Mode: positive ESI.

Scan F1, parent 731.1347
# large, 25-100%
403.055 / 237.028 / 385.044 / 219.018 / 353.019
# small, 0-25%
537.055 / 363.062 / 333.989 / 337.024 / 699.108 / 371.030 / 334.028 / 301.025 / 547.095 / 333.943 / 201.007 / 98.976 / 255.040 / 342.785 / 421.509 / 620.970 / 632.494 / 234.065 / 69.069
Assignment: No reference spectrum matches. Candidate ion formulas, none certain: C26H37O20P2+ 0.19. Retention 2.1 min.

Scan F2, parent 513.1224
# large, 25-100%
513.121 [C20H26NaO14+ precursor]
# small, 0-25%
167.034 [C8H7O4+] / 329.084 [C12H18NaO9+] / 185.044 [C8H9O5+] / 167.071 [C9H11O3+] / 311.076 [C14H15O8+] / 249.111 [C14H17O4+] / 415.175 / 453.101 [C18H22NaO12+ (C2H4O2 lost)] / 95.050 [C6H7O+] / 252.094 / 109.029 [C6H5O2+] / 219.102 [C13H15O3+] / 69.034 [C4H5O+] / 153.018 [C7H5O4+] / 85.029 [C4H5O2+] / 367.932 / 111.044 [C6H7O2+] / 210.209 / 160.150
Assignment: Tentative composition C20H26NaO14+. Retention 4.4 min.

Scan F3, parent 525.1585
# large, 25-100%
525.159 [C22H30NaO13+ precursor] / 357.115 [C14H22NaO9+]
# small, 0-25%
213.074 [C8H14NaO5+] / 137.060 [C8H9O2+] / 249.112 [C14H17O4+] / 481.167 / 263.846 / 360.935 / 227.053 / 133.887
Assignment: Tentative composition C22H30NaO13+. Retention 4.7 min.

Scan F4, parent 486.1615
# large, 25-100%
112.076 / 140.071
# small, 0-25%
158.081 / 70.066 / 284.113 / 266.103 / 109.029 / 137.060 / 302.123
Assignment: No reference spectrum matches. Candidate ion formulas, none certain: C21H28NO12+ 0.88. Assuming C21H28NO12+: fragments: 284.113 C13H18NO6+, 266.103 C13H16NO5+, 158.081 C7H12NO3+, 137.060 C8H9O2+, 109.029 C6H5O2+. Retention 4.3 min.

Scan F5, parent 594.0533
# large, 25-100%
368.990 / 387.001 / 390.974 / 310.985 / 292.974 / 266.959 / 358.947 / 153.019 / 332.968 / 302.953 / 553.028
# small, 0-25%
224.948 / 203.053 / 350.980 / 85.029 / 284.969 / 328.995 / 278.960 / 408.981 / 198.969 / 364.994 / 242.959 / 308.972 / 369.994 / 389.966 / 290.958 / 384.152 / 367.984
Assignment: Likely inorganic or metal-containing ion. Retention 4.0 min.

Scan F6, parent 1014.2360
# large, 25-100%
153.018 [C7H5O4+] / 315.071 [C13H15O9+] / 297.061 [C13H13O8+] / 171.029 [C7H7O5+]
# small, 0-25%
127.039 [C6H7O3+] / 145.050 [C6H9O4+] / 97.029 [C5H5O2+] / 279.051
Assignment: Tentatively COC(=O)c1cc(O)c(O)c(OC2OC(COC(=O)c3cc(O)c(O)c(O)c3)C(O)C(O)C2O)c1 or a related isomer (C21H22O14, [2M+NH4]+). This ion alone may not settle the call. Retention 4.0 min.

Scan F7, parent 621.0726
# large, 25-100%
221.008
# small, 0-25%
127.039 [C6H7O3+] / 109.029 [C6H5O2+] / 621.075 [C26H21O18+ precursor] / 193.014 [C9H5O5+] / 81.034 [C5H5O+] / 153.018 [C7H5O4+] / 239.019 [C10H7O7+] / 365.048 / 603.056 / 69.034 [C4H5O+] / 459.012 / 619.361 / 127.971 / 138.046 / 109.877
Assignment: Tentative composition C26H21O18+. Retention 1.9 min.

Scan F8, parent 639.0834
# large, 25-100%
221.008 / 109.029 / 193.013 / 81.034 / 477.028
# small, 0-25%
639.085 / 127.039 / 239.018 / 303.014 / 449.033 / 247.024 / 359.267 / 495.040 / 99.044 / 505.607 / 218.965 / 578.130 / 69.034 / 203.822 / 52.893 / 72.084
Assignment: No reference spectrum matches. No confident formula. By mass alone: 127.039 C6H7O3+, 109.029 C6H5O2+, 99.044 C5H7O2+, 81.034 C5H5O+. Retention 2.6 min.

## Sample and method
Organism or sample type: Carpinus betulus
Instrument: Orbitrap Fusion
Setting: botanical garden, adult live plants
Material: stem
Dataset: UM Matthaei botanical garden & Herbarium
Keywords: Plant peptides
